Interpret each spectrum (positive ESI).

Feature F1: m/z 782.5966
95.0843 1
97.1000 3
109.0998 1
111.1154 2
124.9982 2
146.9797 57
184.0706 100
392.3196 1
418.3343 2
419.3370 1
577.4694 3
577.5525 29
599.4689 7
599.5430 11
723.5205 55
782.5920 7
Ion formula probably C45H83NO7P+. What was isolated is the M+2 isotope of that ion. Observed at 60.1 min.

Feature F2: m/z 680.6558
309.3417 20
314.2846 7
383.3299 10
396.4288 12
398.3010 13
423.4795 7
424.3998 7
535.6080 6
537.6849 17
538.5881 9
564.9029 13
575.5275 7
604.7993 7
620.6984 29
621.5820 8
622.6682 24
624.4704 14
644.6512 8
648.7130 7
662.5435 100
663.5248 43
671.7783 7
Ion formula probably C43H86NO4+. Observed at 64.0 min.

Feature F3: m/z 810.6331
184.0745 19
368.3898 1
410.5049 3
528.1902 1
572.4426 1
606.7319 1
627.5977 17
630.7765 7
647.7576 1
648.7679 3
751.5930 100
Ion formula probably C47H89NO7P+. A better scan would help confirm this. Observed at 60.3 min.

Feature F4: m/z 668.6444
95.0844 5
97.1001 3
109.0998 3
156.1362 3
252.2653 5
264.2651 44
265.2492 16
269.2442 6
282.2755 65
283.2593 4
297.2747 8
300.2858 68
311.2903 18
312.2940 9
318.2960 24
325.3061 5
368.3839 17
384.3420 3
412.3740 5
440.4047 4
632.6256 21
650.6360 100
Neutral losses: H2O to 650.6360, 2 H2O to 632.6256. No formula scored well. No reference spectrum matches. Observed at 64.7 min.

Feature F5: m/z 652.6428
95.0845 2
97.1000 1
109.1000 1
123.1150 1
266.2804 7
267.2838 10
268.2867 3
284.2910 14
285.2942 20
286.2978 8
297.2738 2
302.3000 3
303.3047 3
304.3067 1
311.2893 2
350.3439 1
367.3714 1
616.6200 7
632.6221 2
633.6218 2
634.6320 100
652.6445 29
Neutral losses: H2O to 634.6320. Formula candidates: C45H82NO+, score 0.23. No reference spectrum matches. Observed at 64.5 min.

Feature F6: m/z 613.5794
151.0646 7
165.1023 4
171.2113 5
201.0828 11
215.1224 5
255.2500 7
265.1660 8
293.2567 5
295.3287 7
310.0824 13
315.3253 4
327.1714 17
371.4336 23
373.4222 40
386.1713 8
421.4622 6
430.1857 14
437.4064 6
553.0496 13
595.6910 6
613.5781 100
Fragments with one fitting formula: 171.2113 C12H27+, 165.1023 C9H13N2O+. No formula scored well. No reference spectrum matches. Observed at 63.5 min.

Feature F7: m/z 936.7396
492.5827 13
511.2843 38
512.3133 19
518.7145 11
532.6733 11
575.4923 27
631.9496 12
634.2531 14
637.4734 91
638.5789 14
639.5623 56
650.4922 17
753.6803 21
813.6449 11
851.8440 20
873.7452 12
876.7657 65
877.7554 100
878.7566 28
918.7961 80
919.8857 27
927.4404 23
Ion formula probably C55H103NO8P+. A better scan would help confirm this. Observed at 64.9 min.

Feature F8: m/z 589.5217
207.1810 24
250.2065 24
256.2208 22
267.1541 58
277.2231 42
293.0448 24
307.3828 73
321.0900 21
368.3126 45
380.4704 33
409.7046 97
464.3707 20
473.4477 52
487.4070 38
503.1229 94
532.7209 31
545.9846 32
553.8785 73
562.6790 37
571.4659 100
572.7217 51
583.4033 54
Ion formula probably C38H69O4+. A better scan would help confirm this. Observed at 62.3 min.

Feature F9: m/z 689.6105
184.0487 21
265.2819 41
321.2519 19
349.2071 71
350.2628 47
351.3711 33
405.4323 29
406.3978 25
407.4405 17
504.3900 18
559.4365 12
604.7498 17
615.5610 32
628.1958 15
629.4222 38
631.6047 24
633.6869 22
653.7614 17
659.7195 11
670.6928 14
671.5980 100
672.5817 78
Neutral losses: NH3 to 672.5817, H2O to 671.5980. No formula scored well. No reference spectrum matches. Observed at 63.8 min.

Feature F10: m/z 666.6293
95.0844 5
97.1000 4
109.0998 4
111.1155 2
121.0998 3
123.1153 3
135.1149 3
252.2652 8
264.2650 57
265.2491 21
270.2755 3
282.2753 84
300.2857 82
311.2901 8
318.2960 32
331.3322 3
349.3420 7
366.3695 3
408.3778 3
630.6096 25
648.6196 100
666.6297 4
Neutral losses: H2O to 648.6196, 2 H2O to 630.6096. No formula scored well. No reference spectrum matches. Observed at 62.7 min.

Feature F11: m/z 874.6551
184.0727 100 C5H15NO4P+
388.4306 3
407.3380 5 C22H47O6+
491.2906 5
492.3820 56 C26H55NO5P+
493.4361 11 C28H62O4P+
504.5007 9
561.2490 4
664.1987 13
691.7100 13
732.6155 14 C45H82NO6+
751.6846 5 C47H91O6+
814.5378 11
815.6472 18
819.0210 4
831.8878 3
Likely the lipid PS 42:1 (C48H92NO10P, [M+H]+). (p = 0.71). Observed at 61.2 min.

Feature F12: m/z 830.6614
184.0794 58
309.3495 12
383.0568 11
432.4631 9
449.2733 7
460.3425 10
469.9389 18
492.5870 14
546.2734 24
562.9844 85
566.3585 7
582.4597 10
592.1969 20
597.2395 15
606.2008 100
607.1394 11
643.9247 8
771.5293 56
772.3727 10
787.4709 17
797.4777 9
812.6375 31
Ion formula probably C47H93NO8P+. A better scan would help confirm this. Observed at 60.3 min.

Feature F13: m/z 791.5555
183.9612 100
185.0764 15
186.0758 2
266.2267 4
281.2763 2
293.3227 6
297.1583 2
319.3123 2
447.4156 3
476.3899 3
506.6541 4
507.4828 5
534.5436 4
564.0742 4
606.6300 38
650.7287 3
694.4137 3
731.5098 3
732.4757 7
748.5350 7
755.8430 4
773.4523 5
Ion formula probably C41H80N2O10P+. A better scan would help confirm this. Observed at 62.5 min.

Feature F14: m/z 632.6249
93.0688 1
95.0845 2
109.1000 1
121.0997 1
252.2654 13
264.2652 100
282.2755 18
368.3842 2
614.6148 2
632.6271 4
Ion formula probably C42H80NO2+. What was isolated is the M+2 isotope of that ion. Observed at 62.6 min.

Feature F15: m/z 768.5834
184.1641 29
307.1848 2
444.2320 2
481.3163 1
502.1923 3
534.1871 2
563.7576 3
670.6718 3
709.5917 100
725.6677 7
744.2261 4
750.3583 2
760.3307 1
Ion formula probably C42H84NNaO7P+. A better scan would help confirm this. Observed at 60.6 min.

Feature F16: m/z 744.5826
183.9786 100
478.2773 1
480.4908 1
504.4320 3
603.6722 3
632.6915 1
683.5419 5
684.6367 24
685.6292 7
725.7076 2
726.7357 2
Ion formula probably C42H81NO7P+. What was isolated is the M+2 isotope of that ion. (p = 0.65). Observed at 60.8 min.

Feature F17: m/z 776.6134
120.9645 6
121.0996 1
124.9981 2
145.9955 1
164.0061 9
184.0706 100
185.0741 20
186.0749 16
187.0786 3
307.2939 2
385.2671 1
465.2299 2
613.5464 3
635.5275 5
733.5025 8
Ion formula probably C43H87NO8P+. A better scan would help confirm this. Observed at 59.7 min.

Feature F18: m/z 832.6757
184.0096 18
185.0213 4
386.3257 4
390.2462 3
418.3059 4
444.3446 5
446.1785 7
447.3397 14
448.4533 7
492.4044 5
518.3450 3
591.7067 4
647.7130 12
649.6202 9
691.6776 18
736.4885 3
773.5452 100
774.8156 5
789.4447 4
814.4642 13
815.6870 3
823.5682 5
Ion formula probably C47H95NO8P+. A better scan would help confirm this. Much of the strong signal is not assigned to this ion. Observed at 61.1 min.

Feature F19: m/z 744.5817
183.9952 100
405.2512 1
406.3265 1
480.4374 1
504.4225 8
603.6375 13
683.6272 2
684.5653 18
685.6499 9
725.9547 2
Ion formula probably C42H81NO7P+. Observed at 59.7 min.

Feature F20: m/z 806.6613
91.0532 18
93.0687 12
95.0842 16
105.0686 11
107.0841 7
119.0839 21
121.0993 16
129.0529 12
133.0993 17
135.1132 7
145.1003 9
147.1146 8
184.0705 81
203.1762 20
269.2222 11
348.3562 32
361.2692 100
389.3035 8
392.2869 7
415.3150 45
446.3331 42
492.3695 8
Fragments with one fitting formula: 145.1003 C11H13+. No formula scored well. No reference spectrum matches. Observed at 61.4 min.

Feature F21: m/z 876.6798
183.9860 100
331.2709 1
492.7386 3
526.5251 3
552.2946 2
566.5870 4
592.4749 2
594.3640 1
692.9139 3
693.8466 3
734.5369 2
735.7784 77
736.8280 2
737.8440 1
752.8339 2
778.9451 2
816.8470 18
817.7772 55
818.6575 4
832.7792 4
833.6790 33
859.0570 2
Ion formula probably C50H96NNaO7P+. This ion alone may not settle the call. Much of the strong signal is not assigned to this ion. Observed at 64.4 min.

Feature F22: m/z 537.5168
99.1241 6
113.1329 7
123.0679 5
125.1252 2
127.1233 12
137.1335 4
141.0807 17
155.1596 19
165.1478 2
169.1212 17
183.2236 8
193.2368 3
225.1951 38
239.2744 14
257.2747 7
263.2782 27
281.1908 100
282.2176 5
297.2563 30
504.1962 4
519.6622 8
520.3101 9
Fragments with one fitting formula: 127.1233 C7H15N2+, 113.1329 C8H17+. No formula scored well. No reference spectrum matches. Observed at 63.3 min.

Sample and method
Organism: Homo sapiens
Acquired on: LTQ Orbitrap Velos
Run details: time: 7 h; treatment: pandemic H1N1 influenza virus (Cal04); extract: MPLEx chloroform/methanol, organic phase (lipids); material: cultured lung cells, lipid extract; strain: Calu-3; method: lipidomics LC-MS/MS, positive mode, C18 column, LTQ Orbitrap Velos
Project: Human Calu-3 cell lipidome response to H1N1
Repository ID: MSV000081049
